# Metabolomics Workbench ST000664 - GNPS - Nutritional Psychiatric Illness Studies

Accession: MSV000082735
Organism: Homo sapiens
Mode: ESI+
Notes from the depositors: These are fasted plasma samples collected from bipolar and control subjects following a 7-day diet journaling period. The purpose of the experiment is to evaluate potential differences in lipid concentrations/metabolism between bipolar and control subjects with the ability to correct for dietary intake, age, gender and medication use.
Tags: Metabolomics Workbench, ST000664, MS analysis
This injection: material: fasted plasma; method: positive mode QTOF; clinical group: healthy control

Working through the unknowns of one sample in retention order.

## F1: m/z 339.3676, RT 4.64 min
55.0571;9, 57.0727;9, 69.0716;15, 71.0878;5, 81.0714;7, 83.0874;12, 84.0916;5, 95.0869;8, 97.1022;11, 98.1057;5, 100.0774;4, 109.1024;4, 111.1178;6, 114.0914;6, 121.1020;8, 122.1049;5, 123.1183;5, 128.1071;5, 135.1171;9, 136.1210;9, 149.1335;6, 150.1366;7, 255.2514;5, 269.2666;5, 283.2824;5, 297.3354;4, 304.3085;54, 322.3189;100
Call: Low-mass fragments fit 135.1171 C10H15+, 121.1020 C9H13+, 111.1178 C8H15+, 97.1022 C7H13+, 95.0869 C7H11+, 81.0714 C6H9+. No confident formula. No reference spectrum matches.

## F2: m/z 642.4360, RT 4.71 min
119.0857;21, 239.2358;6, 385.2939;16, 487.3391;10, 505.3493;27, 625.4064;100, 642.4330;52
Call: Low-mass fragments fit 119.0857 C9H11+. Candidate ion formulas, none certain: C38H60NO7+ (score 0.45, explains 93%). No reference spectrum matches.

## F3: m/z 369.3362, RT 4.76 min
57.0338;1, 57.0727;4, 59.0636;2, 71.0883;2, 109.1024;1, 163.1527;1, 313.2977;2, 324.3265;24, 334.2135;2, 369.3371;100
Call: Best ion formula, uncertain: C23H45O3+. This ion alone may not settle the call.

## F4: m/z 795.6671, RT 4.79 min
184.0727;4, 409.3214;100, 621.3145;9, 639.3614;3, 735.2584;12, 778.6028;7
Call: Composition C46H92NaO8+; not identified further. This ion alone may not settle the call. Some main peaks are unassigned, so the spectrum may be mixed.

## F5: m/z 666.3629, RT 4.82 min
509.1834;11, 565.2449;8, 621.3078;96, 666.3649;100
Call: Mass differences fit C2H7N to 621.3078. Candidate ion formulas, none certain: C38H52NO9+ (score 0.14, explains 95%). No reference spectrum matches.

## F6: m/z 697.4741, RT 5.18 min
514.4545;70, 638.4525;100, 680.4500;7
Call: Candidate ion formulas, none certain: C41H65N2O7+ (score 0.14, explains 88%); C34H70N2O10P+ (score 0.10, explains 94%). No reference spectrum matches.

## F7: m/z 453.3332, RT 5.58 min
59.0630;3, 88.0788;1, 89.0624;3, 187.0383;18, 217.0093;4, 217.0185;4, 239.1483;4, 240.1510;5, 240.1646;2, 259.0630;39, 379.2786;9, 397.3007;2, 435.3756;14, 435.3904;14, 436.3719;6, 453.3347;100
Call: Best ion formula, uncertain: C25H50KO4+. This ion alone may not settle the call.

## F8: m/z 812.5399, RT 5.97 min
341.3050;10 C21H41O3+, 627.5318;100, 812.5381;63 precursor
Call: Best ion formula, uncertain: C44H79NO10P+. Class: Glycerophospholipids.

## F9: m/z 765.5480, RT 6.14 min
184.0746;18 C5H15NO4P+, 185.0759;3, 623.5002;6, 624.5012;80, 666.4763;3, 706.5434;5, 707.5364;100 C42H76O6P+, 725.5559;14, 726.5590;9, 745.4722;4, 752.5742;4
Call: Tentatively the lipid SM 38:6;O3 (C43H77N2O7P, [M+H]+).

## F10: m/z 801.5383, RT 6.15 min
86.0948;1, 125.0020;1, 184.0728;15 C5H15NO4P+, 219.1755;1 C15H23O+, 444.2130;1, 444.2323;3, 472.2536;1, 478.3288;1 C24H49NO6P+, 502.3282;10 C26H49NO6P+, 599.4953;3, 661.4215;4 C33H62N2O9P+, 664.2726;1, 682.4335;1, 697.4843;1, 742.5042;3 C40H73NO9P+, 742.5262;1, 766.5352;1, 782.5349;1, 782.5632;11, 799.0150;1, 801.5463;100 precursor
Call: Tentatively the lipid PC 34:5;O2 (C42H74NO10P, [M+NH4]+).

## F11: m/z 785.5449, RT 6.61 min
125.0002;7 C2H6O4P+, 184.0731;100 C5H15NO4P+, 185.0761;41, 783.0640;15
Call: Best ion formula, uncertain: C42H78N2O9P+.

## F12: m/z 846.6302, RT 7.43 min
184.0727;21 C5H15NO4P+, 787.5989;3, 788.6108;100, 846.6359;85 precursor
Call: Tentatively the lipid PC O-42:7 (C50H88NO7P, [M+H]+). This scan alone may not settle the call.

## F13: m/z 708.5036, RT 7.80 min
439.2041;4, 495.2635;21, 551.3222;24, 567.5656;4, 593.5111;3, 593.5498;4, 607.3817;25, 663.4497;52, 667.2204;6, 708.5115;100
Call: Mass differences fit C2H7N to 663.4497. Candidate ion formulas, none certain: C40H70NO9+ (score 0.26, explains 62%). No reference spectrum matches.

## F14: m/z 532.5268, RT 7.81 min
89.0609;9, 133.0869;6, 151.0967;42 C6H15O4+, 271.2027;2, 333.3023;6 C19H41O4+, 333.3141;2, 347.3200;3, 398.3824;5, 403.2315;3, 450.2052;4, 472.9876;6, 532.5290;100 precursor
Call: C32H70NO4+; most likely C32H66O4 as [M+NH4]+. No structure assigned.
Chance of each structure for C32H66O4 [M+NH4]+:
- 2-[2-(2-hexacosoxyethoxy)ethoxy]ethanol, CCCCCCCCCCCCCCCCCCCCCCCCCCOCCOCCOCCO, p=37%
- 1-[2-[2-(2-tridecoxyethoxy)ethoxy]ethoxy]tridecane, CCCCCCCCCCCCCOCCOCCOCCOCCCCCCCCCCCCC, p=12%
- not listed, p=51%

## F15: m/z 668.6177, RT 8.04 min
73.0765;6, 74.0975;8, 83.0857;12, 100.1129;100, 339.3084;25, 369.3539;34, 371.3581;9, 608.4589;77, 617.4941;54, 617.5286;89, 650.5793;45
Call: Best ion formula, uncertain: C41H82NO5+.
